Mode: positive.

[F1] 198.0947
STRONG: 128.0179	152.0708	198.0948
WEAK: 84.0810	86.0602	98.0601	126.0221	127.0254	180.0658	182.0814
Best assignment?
Low-mass fragments fit 98.0601 C5H8NO+, 86.0602 C4H8NO+, 84.0810 C5H10N+. Commonly read as 84.0810 (lysine or pipecolate immonium), though other structures fit. Elutes at 23 s.

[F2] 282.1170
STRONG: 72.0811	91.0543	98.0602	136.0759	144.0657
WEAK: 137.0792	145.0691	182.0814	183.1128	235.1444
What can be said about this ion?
Low-mass fragments fit 144.0657 C6H10NO3+, 136.0759 C8H10NO+, 98.0602 C5H8NO+, 91.0543 C7H7+, 72.0811 C4H10N+. Commonly read as 136.0759 (tyrosine immonium), 91.0543 (benzyl or tropylium), though other structures fit. Ranked ion formulas (unconfirmed): C14H20NO3S+ 0.22. Elutes at 39 s.

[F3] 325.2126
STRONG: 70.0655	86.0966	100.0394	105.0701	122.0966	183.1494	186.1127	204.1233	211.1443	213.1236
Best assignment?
Tentative composition C17H29N2O4+. Elutes at 42 s.
Fragment ions: 213.1236 = C10H17N2O3+ | 211.1443 = C11H19N2O2+ | 204.1233 = C9H18NO4+ | 186.1127 = C9H16NO3+ | 183.1494 = C10H19N2O+ | 122.0966 = C8H12N+ | 105.0701 = C8H9+ | 100.0394 = C4H6NO2+ | 86.0966 = C5H12N+ | 70.0655 = C4H8N+

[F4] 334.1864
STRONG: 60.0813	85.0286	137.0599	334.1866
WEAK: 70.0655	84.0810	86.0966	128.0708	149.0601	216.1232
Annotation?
Probably CAR 8:1;O3, C15H27NO7, as [M+H]+. Elutes at 45 s.
Fragment ions: 334.1866 = precursor | 216.1232 = C10H18NO4+ | 149.0601 = C9H9O2+ | 137.0599 = C8H9O2+ | 128.0708 = C6H10NO2+ | 86.0966 = C5H12N+ | 85.0286 = C4H5O2+ | 84.0810 = C5H10N+ | 70.0655 = C4H8N+ | 60.0813 = C3H10N+

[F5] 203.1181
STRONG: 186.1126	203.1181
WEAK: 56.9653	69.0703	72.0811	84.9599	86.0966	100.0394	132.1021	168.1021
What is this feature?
Low-mass fragments fit 69.0703 C5H9+. Elutes at 48 s.

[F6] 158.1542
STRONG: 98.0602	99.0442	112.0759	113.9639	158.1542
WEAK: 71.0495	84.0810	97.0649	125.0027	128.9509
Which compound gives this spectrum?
Tentative composition C9H20NO+. Much of the strong signal is not assigned to this ion. Elutes at 51 s.

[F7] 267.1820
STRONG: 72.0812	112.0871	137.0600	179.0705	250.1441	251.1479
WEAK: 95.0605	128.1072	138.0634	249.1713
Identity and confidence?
Likely formula C13H22N4O2 ([M+H]+, ion C13H23N4O2+). Class: Carboxylic acids and derivatives. Elutes at 52 s.
Possible structures for C13H22N4O2 [M+H]+ (probability): CC(=O)NC(CC(C)C)C(=O)NCCc1cnc[nH]1 (in silico) 0.05 | CCC(=O)NC(C(=O)NCCc1cnc[nH]1)C(C)C (in silico) 0.03 | CCC(C)C(NC(C)=O)C(=O)NCCc1cnc[nH]1 (in silico) 0.03 | none of these 0.89
Fragment ions: 249.1713 = C13H21N4O+ loss of H2O | 137.0600 = C8H9O2+ | 128.1072 = C7H14NO+ | 112.0871 = C5H10N3+ | 95.0605 = C5H7N2+ | 72.0812 = C4H10N+

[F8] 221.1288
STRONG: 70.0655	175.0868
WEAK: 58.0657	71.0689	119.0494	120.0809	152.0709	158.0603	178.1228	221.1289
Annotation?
Likely formula C12H16N2O2 ([M+H]+, ion C12H17N2O2+). Elutes at 61 s.
Fragment ions: 221.1289 = precursor | 178.1228 = C11H16NO+ loss of HNCO | 175.0868 = C10H11N2O+ loss of C2H6O | 158.0603 = C10H8NO+ loss of C2H9NO | 152.0709 = C8H10NO2+ loss of C4H7N | 119.0494 = C8H7O+ | 70.0655 = C4H8N+ | 58.0657 = C3H8N+

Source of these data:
Source: Mus musculus
Mass spectrometer: Q Exactive
Material: feces
Method: C18 positive mode DDA Q Exactive
Study: Maternal Infant Mouse Antibiotics
